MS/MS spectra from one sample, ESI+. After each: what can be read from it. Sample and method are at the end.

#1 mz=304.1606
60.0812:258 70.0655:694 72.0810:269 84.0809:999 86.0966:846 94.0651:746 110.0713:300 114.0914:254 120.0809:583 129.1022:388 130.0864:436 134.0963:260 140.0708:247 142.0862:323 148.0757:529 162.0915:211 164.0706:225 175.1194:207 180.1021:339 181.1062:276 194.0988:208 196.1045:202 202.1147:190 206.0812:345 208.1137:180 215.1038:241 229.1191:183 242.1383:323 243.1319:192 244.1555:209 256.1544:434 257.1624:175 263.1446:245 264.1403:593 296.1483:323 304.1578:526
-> Fragments with one fitting formula: 129.1022 C6H13N2O+, 110.0713 C5H8N3+, 94.0651 C6H8N+, 86.0966 C5H12N+, 84.0809 C5H10N+, 72.0810 C4H10N+, 70.0655 C4H8N+, 60.0812 C3H10N+. Elutes at 2.9 min.

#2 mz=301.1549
70.0654:45[C4H8N+] 72.0810:34 84.0810:40 85.0649:30 86.0965:43[C5H12N+] 114.0912:25 129.1023:25 134.0600:130[C8H8NO+] 140.0707:66[C7H10NO2+] 142.1226:999[C8H16NO+] 143.1262:610 150.0554:27 150.0915:21 151.0868:39 152.0706:724[C8H10NO2+] 169.0972:47[C8H13N2O2+] 215.0575:30 224.0709:32 239.1180:30 242.0822:44[C14H12NO3+ (loss of C3H9N)] 301.1547:493[C17H21N2O3+ (precursor)]
-> Ion formula probably C17H21N2O3+. Estimated probability 0.86. Elutes at 2.9 min.

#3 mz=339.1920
55.0547:77[C4H7+] 70.0654:124[C4H8N+] 72.0810:192[C4H10N+] 83.0856:79[C6H11+] 84.0808:129[C5H10N+] 86.0965:167[C5H12N+] 94.0652:42[C6H8N+] 95.0854:35 97.0649:165[C6H9O+] 108.0443:66[C6H6NO+] 110.0712:54 120.0808:78[C8H10N+] 122.0599:250[C7H8NO+] 124.0758:219[C7H10NO+] 126.0914:189[C7H12NO+] 129.1023:54[C6H13N2O+] 135.0805:54[C9H11O+] 136.0761:54[C8H10NO+] 138.0913:382[C8H12NO+] 140.1070:166[C8H14NO+] 150.0550:447[C8H8NO2+] 152.0707:915[C8H10NO2+] 152.1066:33 156.1025:105[C8H14NO2+] 162.1277:58[C11H16N+] 164.0706:224[C9H10NO2+] 182.0811:215[C9H12NO3+] 184.0968:136[C9H14NO3+] 196.0966:71[C10H14NO3+] 212.1282:60[C11H18NO3+] 214.1074:97[C10H16NO4+] 230.1173:40 240.0679:110 272.1279:52[C16H18NO3+ (loss of CH9NO2)] 289.1546:999[C16H21N2O3+ (loss of CH6O2)] 307.1650:351[C16H23N2O4+ (loss of CH4O)]
-> Ion C17H27N2O5+, likely [M+H]+ of C17H26N2O5; structure open. This scan alone may not settle the call. Estimated probability 0.73. Elutes at 3.0 min.

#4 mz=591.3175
94.0651:163[C6H8N+] 120.0808:29 136.0757:54[C8H10NO+] 140.0705:35 148.0756:778[C9H10NO+] 154.0862:87[C8H12NO2+] 200.0917:999[C9H14NO4+] 243.1492:141[C15H19N2O+] 244.1568:54 245.1648:153[C15H21N2O+] 257.1647:74[C16H21N2O+] 346.1475:27 347.1536:32 392.2333:106[C24H30N3O2+]
-> Ion C33H43N4O6+, likely [M+H]+ of C33H42N4O6; structure open. Class: Tetrapyrroles and derivatives. Estimated probability 0.71. Elutes at 3.0 min.

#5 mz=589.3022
94.0651:117[C6H8N+] 120.0808:25 124.0759:31 136.0755:41[C8H10NO+] 148.0756:469[C9H10NO+] 152.0706:26 154.0862:94[C8H12NO2+] 170.0810:160[C8H12NO3+] 198.0759:593[C9H12NO4+] 200.0916:369[C9H14NO4+] 226.1098:22 239.1178:36 241.1330:39 243.1491:246[C15H19N2O+] 245.1644:39 255.1491:203[C16H19N2O+] 257.1647:279[C16H21N2O+] 281.1279:22 285.1233:44[C16H17N2O3+] 299.1390:116[C17H19N2O3+] 301.1543:46[C17H21N2O3+] 327.1337:22 345.1444:999[C18H21N2O5+] 390.2172:95[C24H28N3O2+]
-> Tentatively C=CC1=C(C)C(=O)NC1Cc1[nH]c(Cc2[nH]c3c(c2C)C(=O)CC3=C2NC(C(=O)O)C(C)C2CCC(=O)O)c(CC)c1C or a related isomer (C33H40N4O6, [M+H]+). Class: Tetrapyrroles and derivatives. Estimated probability 0.51. Elutes at 3.0 min.
Possible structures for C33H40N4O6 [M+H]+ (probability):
C=CC1=C(C)C(=O)NC1Cc1[nH]c(Cc2[nH]c3c(c2C)C(=O)CC3=C2NC(C(=O)O)C(C)C2CCC(=O)O)c(CC)c1C (0.22)
C=CC1=C(C)C(=O)NC1Cc1[nH]c(Cc2[nH]c3c(c2C)C(=O)CC3=C2NC(CC(=O)O)C(C)C2CC(=O)O)c(CC)c1C (0.04)
none of these (0.74)

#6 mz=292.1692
58.9954:7 60.0812:82[C3H10N+] 69.0702:5 70.0654:23[C4H8N+] 72.0810:9[C4H10N+] 76.0218:98[C2H6NS+] 84.0809:225[C5H10N+] 85.0649:16[C5H9O+] 86.0965:38[C5H12N+] 102.0913:11[C5H12NO+] 104.0164:23[C3H6NOS+] 110.0713:9[C5H8N3+] 116.0165:14[C4H6NOS+] 130.0862:152[C6H12NO2+] 144.1381:5 170.0631:36 172.0791:17[C8H14NOS+] 187.0896:10[C8H15N2OS+] 189.1595:34[C9H21N2O2+] 216.0691:23 224.1523:10 233.0954:69[C9H17N2O3S+ (loss of C3H9N)] 257.1311:20[C12H21N2O2S+ (loss of H2O + NH3)] 261.1266:6 275.1423:106[C12H23N2O3S+ (loss of NH3)] 292.1689:999[C12H26N3O3S+ (precursor)]
-> Ion C12H26N3O3S+, likely [M]+ of C12H26N3O3S; structure open. Estimated probability 0.89. Elutes at 3.0 min.
Possible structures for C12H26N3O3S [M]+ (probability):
C[N+](C)(C)CCCCC(NC(=O)C(N)CS)C(=O)O (in silico) (0.21)
none of these (0.79)

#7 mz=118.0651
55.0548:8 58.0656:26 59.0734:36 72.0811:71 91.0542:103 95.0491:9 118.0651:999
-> Composition C8H8N+; not identified further. Elutes at 3.0 min.

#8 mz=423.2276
55.0547:76[C4H7+] 69.0701:18[C5H9+] 70.0654:38[C4H8N+] 72.0811:84[C4H10N+] 83.0857:104[C6H11+] 84.0809:117[C5H10N+] 86.0965:115[C5H12N+] 94.0650:17 97.0649:33[C6H9O+] 101.1072:30[C5H13N2+] 107.0490:22[C7H7O+] 110.0713:37 120.0808:32[C8H10N+] 129.1023:30[C6H13N2O+] 148.0755:18[C9H10NO+] 180.1009:36 200.0912:23[C9H14NO4+] 224.1073:29[C15H14NO+] 238.1221:30[C16H16NO+] 243.1469:25 244.1333:216[C15H18NO2+] 256.1331:31[C16H18NO2+] 257.1642:23[C16H21N2O+] 266.1532:15 284.1279:20[C17H18NO3+] 294.1485:161[C19H20NO2+] 295.1565:55[C19H21NO2+•] 298.1427:27 299.1746:19[C18H23N2O2+] 349.1904:52[C22H25N2O2+ (loss of C3H6O2)] 350.1988:206[C22H26N2O2+•] 363.2068:443[C23H27N2O2+ (loss of C2H4O2)] 405.2173:20[C25H29N2O3+ (loss of H2O)] 406.2010:15 408.2043:243[C24H28N2O4+•] 423.2278:999[C25H31N2O4+ (precursor)]
-> Ion C25H31N2O4+, likely [M+H]+ of C25H30N2O4; structure open. Estimated probability 0.74. Elutes at 3.0 min.

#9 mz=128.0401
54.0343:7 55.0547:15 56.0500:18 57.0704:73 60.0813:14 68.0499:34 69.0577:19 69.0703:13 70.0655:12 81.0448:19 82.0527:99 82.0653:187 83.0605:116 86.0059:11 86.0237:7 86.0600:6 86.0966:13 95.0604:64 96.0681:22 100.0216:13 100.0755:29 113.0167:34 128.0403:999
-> Fragments with one fitting formula: 95.0604 C5H7N2+, 83.0605 C4H7N2+, 82.0653 C5H8N+, 81.0448 C4H5N2+, 68.0499 C4H6N+, 56.0500 C3H6N+, 55.0547 C4H7+. Elutes at 3.0 min.

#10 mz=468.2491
86.0965:21 94.0651:67[C6H8N+] 120.0807:21 134.0602:50[C8H8NO+] 134.0964:480[C9H12N+] 135.1044:23 136.0757:52[C8H10NO+] 136.1120:110[C9H14N+] 148.0756:68[C9H10NO+] 154.0862:26 200.0916:122[C9H14NO4+] 215.1545:30 227.1543:133[C15H19N2+] 251.1541:36 269.1647:999[C17H21N2O+] 468.2512:61[C26H34N3O5+ (precursor)]
-> Tentatively COc1cc(C=CC(=O)NCCCNCCCCNC(=O)C=Cc2ccc(O)cc2)ccc1O or a related isomer (C26H33N3O5, [M+H]+). This scan alone may not settle the call. Estimated probability 0.52. Elutes at 3.0 min.
Possible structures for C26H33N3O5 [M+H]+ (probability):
COc1cc(C=CC(=O)N(CCCCN)CCCNC(=O)C=Cc2ccc(O)cc2)ccc1O (0.17)
COc1cc(C=CC(=O)NCCCN(CCCCN)C(=O)C=Cc2ccc(O)cc2)ccc1O (0.09)
COc1cc(C=CC(=O)NCCCCNCCCNC(=O)C=Cc2ccc(O)cc2)ccc1O (0.04)
COc1cc(C=CC(=O)NCCCNCCCCNC(=O)C=Cc2ccc(O)cc2)ccc1O (0.04)
none of these (0.66)

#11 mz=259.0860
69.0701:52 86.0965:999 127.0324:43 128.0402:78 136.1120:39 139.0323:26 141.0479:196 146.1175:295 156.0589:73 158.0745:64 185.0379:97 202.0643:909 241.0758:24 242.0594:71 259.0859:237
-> Ion formula probably C17H11N2O+. Possibly formed in the source. Much of the strong signal is not assigned to this ion. Elutes at 3.1 min.

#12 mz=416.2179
55.0547:26 70.0655:25 72.0810:40 83.0857:48[C6H11+] 84.0809:22 86.0966:79[C5H12N+] 126.0913:69[C7H12NO+] 255.1127:142[C15H15N2O2+] 256.0975:21 273.1233:999[C15H17N2O3+] 274.1064:48 416.2183:101[C22H30N3O5+ (precursor)]
-> Ion formula probably C22H30N3O5+. Estimated probability 0.62. Elutes at 3.1 min.

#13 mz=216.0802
88.0394:23 96.0682:116 100.0215:28 112.0216:34 114.0372:82[C5H8NS+] 127.0324:25 128.0402:425 129.0480:277[C5H9N2S+ (loss of C3H5NO2)] 139.0324:55[C6H7N2S+ (loss of C2H7NO2)] 141.0480:999[C6H9N2S+ (loss of C2H5NO2)] 167.0273:75[C7H7N2OS+ (loss of CH7NO)] 170.0745:75[C7H12N3S+ (loss of CH2O2)] 185.0379:474[C7H9N2O2S+ (loss of CH5N)] 216.0802:387[C8H14N3O2S+ (precursor)]
-> [M+H]+ of C8H13N3O2S; best candidate, uncertain: Ovothiol B, CNC(Cc1c(S)ncn1C)C(=O)O. Class: Carboxylic acids and derivatives. Estimated probability 0.56. Elutes at 3.1 min.
Possible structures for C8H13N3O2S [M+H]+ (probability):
Ovothiol B, CNC(Cc1c(S)ncn1C)C(=O)O (0.56)
none of these (0.44)

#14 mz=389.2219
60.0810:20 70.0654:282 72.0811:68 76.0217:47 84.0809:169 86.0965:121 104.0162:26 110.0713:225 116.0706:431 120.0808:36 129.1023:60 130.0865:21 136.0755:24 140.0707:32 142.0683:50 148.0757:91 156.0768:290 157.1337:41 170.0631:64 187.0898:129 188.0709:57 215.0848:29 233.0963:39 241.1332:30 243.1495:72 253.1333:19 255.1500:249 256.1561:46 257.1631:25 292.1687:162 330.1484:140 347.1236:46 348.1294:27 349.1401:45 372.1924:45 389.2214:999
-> Losses from the precursor: C3H9N to 330.1484. Tentative formulas, best first: C17H33N4O4S+ (score 0.67, explains 94%). If right, neutral C17H32N4O4S, [M+H]+. If C17H33N4O4S+: assigned ions: 330.1484 C14H24N3O4S+, 292.1687 C12H26N3O3S+, 255.1500 C16H19N2O+, 253.1333 C8H21N4O3S+, 243.1495 C15H19N2O+, 233.0963 C9H17N2O3S+, 215.0848 C9H15N2O2S+, 188.0709 C11H10NO2+, 187.0898 C8H15N2OS+, 170.0631 C8H12NOS+, 157.1337 C8H17N2O+, 156.0768 C6H10N3O2+, 148.0757 C9H10NO+, 142.0683 C7H12NS+, 140.0707 C7H10NO2+, 136.0755 C8H10NO+, 130.0865 C6H12NO2+, 129.1023 C6H13N2O+, 120.0808 C8H10N+, 116.0706 C5H10NO2+, 110.0713 C5H8N3+, 104.0162 C3H6NOS+, 86.0965 C5H12N+, 84.0809 C5H10N+, 76.0217 C2H6NS+, 72.0811 C4H10N+, 70.0654 C4H8N+, 60.0810 C3H10N+. Elutes at 3.1 min.

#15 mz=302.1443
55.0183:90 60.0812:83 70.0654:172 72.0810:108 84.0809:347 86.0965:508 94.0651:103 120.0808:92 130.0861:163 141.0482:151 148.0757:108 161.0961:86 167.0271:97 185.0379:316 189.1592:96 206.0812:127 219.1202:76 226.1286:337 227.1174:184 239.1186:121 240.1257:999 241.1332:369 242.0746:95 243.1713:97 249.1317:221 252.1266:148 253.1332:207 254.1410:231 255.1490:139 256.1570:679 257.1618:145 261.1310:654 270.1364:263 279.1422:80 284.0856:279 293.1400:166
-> Losses from the precursor: CH4S to 254.1410. Fragments with one fitting formula: 94.0651 C6H8N+, 86.0965 C5H12N+, 84.0809 C5H10N+, 72.0810 C4H10N+, 70.0654 C4H8N+, 60.0812 C3H10N+, 55.0183 C3H3O+. Elutes at 3.1 min.

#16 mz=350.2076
70.0654:112[C4H8N+] 72.0810:53[C4H10N+] 84.0809:53[C5H10N+] 86.0965:999[C5H12N+] 110.0714:60[C5H8N3+] 116.0706:53[C5H10NO2+] 120.0808:227[C8H10N+] 129.1023:39 136.0755:30 157.1336:902[C8H17N2O+] 166.0862:180[C9H12NO2+] 168.1022:50[C9H14NO2+] 185.1287:217[C9H17N2O2+] 200.0913:27 213.1224:81[C10H17N2O3+] 235.1186:33 243.1489:36 262.0278:20 294.0178:25 308.0341:75
-> Ion C18H28N3O4+, likely [M+H]+ of C18H27N3O4; structure open. Class: Polypeptides. Estimated probability 0.96. Elutes at 3.1 min.
Possible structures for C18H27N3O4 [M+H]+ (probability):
Ala-Ile-Phe, CCC(C)C(NC(=O)C(C)N)C(=O)NC(Cc1ccccc1)C(=O)O (0.08)
Leu-Ala-Phe, CC(C)CC(N)C(=O)NC(C)C(=O)NC(Cc1ccccc1)C(=O)O (0.05)
none of these (0.87)

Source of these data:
Source given for the study: environmental samples
Mass spectrometer: Q Exactive
Method: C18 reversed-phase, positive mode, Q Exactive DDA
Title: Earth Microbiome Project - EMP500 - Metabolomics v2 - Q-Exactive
